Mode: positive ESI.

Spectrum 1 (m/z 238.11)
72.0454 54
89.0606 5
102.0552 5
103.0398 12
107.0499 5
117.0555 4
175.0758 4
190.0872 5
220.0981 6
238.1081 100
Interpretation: Fragments with one fitting formula: 117.0555 C5H9O3+, 107.0499 C7H7O+, 103.0398 C4H7O3+, 102.0552 C4H8NO2+, 89.0606 C4H9O2+, 72.0454 C3H6NO+. Formula: undetermined. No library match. Retention 2.7 min.

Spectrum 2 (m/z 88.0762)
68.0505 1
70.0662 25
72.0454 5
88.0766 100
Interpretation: Fragments with one fitting formula: 72.0454 C3H6NO+, 70.0662 C4H8N+. Possible markers: 70.0662 (proline immonium). Formula: undetermined. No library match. Retention 2.8 min.

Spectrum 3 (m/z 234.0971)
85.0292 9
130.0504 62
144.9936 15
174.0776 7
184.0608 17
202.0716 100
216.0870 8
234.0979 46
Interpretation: Fragments with one fitting formula: 130.0504 C5H8NO3+, 85.0292 C4H5O2+. Formula: undetermined. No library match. Retention 2.9 min.

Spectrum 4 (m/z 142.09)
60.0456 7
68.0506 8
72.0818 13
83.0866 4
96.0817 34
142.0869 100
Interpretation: Formula: undetermined. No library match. Retention 3.0 min.

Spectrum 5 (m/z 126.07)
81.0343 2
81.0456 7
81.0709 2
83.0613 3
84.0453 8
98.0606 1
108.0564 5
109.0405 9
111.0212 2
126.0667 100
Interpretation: Fragments with one fitting formula: 81.0709 C6H9+, 81.0343 C5H5O+. Formula: undetermined. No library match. Retention 3.0 min.

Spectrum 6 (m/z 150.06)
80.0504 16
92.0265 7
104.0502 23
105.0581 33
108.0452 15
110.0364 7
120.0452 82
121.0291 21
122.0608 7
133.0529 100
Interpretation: Formula: undetermined. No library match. Retention 3.0 min.

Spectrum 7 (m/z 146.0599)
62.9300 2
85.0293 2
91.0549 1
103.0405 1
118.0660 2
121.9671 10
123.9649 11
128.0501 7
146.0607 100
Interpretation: Fragments with one fitting formula: 128.0501 C9H6N+, 118.0660 C8H8N+, 91.0549 C7H7+, 85.0293 C4H5O2+. Formula: undetermined. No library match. Retention 3.1 min.

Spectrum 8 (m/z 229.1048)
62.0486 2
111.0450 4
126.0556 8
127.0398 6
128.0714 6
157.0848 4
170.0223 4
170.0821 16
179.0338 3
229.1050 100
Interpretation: Fragments with one fitting formula: 170.0821 C8H12NO3+. Formula: undetermined. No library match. Retention 3.1 min.

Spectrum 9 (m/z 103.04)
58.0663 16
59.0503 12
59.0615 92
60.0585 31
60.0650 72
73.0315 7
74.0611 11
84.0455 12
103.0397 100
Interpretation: Formula: undetermined. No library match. Retention 3.2 min.

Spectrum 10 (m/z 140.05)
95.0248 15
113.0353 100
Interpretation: Formula: undetermined. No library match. Retention 3.2 min.

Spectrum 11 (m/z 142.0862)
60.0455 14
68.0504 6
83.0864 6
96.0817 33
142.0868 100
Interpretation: Fragments with one fitting formula: 96.0817 C6H10N+, 83.0864 C6H11+, 68.0504 C4H6N+. Formula: undetermined. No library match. Retention 3.4 min.

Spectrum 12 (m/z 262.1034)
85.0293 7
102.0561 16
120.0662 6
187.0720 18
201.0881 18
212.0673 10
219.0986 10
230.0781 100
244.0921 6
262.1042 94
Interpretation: Fragments with one fitting formula: 120.0662 C4H10NO3+, 102.0561 C4H8NO2+, 85.0293 C4H5O2+. Formula: undetermined. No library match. Retention 3.4 min.

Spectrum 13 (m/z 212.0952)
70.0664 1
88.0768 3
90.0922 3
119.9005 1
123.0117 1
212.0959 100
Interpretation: Fragments with one fitting formula: 90.0922 C4H12NO+, 88.0768 C4H10NO+. Formula: undetermined. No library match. Retention 3.4 min.

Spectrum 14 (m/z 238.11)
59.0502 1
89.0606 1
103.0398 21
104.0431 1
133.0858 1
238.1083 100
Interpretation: Fragments with one fitting formula: 103.0398 C4H7O3+, 89.0606 C4H9O2+. Formula: undetermined. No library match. Retention 3.4 min.

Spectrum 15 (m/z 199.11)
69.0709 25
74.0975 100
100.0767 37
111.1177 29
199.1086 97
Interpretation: Fragments with one fitting formula: 111.1177 C8H15+, 100.0767 C5H10NO+, 74.0975 C4H12N+, 69.0709 C5H9+. Formula: undetermined. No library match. Retention 3.4 min.

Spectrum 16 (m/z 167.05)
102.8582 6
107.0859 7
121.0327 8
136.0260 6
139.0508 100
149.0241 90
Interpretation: Formula: undetermined. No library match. Retention 3.7 min.

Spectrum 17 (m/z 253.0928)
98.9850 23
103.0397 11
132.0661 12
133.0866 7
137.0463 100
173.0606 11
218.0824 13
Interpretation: Fragments with one fitting formula: 137.0463 C5H5N4O+, 133.0866 C6H13O3+, 132.0661 C5H10NO3+, 103.0397 C4H7O3+. Formula: undetermined. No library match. Retention 4.1 min.

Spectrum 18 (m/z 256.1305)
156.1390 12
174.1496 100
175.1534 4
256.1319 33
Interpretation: Fragments with one fitting formula: 174.1496 C9H20NO2+, 156.1390 C9H18NO+. Formula: undetermined. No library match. Retention 4.1 min.

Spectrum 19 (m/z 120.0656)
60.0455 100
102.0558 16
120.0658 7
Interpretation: Fragments with one fitting formula: 102.0558 C4H8NO2+. Formula: undetermined. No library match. Retention 4.1 min.

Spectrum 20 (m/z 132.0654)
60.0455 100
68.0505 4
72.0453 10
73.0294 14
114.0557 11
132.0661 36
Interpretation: Fragments with one fitting formula: 114.0557 C5H8NO2+, 73.0294 C3H5O2+, 72.0453 C3H6NO+. Formula: undetermined. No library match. Retention 4.2 min.

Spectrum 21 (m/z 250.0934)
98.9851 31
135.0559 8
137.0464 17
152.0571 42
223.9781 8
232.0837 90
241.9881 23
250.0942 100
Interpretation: Fragments with one fitting formula: 137.0464 C5H5N4O+. Formula: undetermined. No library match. Retention 4.2 min.

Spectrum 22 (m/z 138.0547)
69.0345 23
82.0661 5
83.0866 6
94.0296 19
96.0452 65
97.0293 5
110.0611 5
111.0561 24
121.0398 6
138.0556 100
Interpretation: Fragments with one fitting formula: 110.0611 C6H8NO+, 97.0293 C5H5O2+, 96.0452 C5H6NO+, 94.0296 C5H4NO+, 82.0661 C5H8N+, 69.0345 C4H5O+. Formula: undetermined. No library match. Retention 4.3 min.

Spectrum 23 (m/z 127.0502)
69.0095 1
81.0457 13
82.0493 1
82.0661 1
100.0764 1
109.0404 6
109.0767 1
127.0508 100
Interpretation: Fragments with one fitting formula: 109.0404 C5H5N2O+, 81.0457 C4H5N2+. Formula: undetermined. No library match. Retention 5.1 min.

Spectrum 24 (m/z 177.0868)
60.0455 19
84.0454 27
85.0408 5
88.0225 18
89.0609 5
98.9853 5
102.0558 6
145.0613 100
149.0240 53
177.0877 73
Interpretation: Fragments with one fitting formula: 145.0613 C5H9N2O3+, 102.0558 C4H8NO2+, 84.0454 C4H6NO+. Possible markers: 84.0454 (glutamate or glutamine fragment). Formula: undetermined. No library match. Retention 5.1 min.

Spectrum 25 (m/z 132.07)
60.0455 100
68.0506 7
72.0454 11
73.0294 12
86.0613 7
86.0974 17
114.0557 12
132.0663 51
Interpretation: Formula: undetermined. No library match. Retention 5.2 min.

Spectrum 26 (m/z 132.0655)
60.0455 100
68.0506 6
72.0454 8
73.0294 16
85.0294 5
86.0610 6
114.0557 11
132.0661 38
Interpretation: Fragments with one fitting formula: 114.0557 C5H8NO2+, 86.0610 C4H8NO+, 85.0294 C4H5O2+, 73.0294 C3H5O2+, 72.0454 C3H6NO+, 68.0506 C4H6N+. Formula: undetermined. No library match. Retention 5.4 min.

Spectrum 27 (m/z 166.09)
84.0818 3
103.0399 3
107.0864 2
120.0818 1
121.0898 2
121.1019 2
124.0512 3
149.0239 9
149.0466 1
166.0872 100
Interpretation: Formula: undetermined. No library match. Retention 5.4 min.

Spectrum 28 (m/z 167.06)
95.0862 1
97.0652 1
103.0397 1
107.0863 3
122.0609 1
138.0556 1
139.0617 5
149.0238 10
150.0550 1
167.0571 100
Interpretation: Fragments with one fitting formula: 138.0556 C7H8NO2+, 122.0609 C7H8NO+, 97.0652 C6H9O+. Formula: undetermined. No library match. Retention 5.5 min.

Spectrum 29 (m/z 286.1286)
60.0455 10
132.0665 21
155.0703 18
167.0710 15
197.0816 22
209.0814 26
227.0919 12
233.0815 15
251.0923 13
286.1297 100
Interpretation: Fragments with one fitting formula: 132.0665 C5H10NO3+. Formula: undetermined. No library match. Retention 5.5 min.

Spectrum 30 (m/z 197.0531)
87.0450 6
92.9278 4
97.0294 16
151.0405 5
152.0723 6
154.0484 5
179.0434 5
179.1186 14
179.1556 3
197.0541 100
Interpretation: Fragments with one fitting formula: 97.0294 C5H5O2+, 87.0450 C4H7O2+. Formula: undetermined. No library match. Retention 5.6 min.

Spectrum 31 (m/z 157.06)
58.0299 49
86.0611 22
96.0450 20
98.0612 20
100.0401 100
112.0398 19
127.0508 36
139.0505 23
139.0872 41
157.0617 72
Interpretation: Fragments with one fitting formula: 139.0505 C6H7N2O2+, 127.0508 C5H7N2O2+, 112.0398 C5H6NO2+, 100.0401 C4H6NO2+, 98.0612 C5H8NO+, 96.0450 C5H6NO+, 86.0611 C4H8NO+. Formula: undetermined. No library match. Retention 5.6 min.

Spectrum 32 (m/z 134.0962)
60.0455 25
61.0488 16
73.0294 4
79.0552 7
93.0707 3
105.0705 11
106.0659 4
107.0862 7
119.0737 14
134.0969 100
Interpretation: Fragments with one fitting formula: 107.0862 C8H11+, 106.0659 C7H8N+, 105.0705 C8H9+, 93.0707 C7H9+, 79.0552 C6H7+. Formula: undetermined. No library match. Retention 5.8 min.

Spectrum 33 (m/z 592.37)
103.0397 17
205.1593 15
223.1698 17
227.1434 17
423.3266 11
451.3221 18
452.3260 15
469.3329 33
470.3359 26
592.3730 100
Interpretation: Fragments with one fitting formula: 103.0397 C4H7O3+. Formula: undetermined. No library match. Retention 6.1 min.

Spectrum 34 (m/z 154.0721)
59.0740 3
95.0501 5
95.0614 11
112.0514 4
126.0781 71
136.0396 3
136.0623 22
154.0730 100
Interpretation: Fragments with one fitting formula: 136.0623 C5H6N5+. Possible markers: 136.0623 (protonated adenine). Formula: undetermined. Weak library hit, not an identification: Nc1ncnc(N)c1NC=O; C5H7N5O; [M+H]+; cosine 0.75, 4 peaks. Retention 6.2 min.

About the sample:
Species: Cellulomonas_sp
Mass spectrometer: Q Exactive
Preparation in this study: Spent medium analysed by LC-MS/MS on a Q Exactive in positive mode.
Sample metadata: strain: URHD0024; material: spent medium; method: Q Exactive, positive mode, LC-MS/MS; treatment: bacterial isolate incubation in plant exudates
Project: Avena isolates exudates uptake
Keywords: Avena, isolates, exudates, uptake
MassIVE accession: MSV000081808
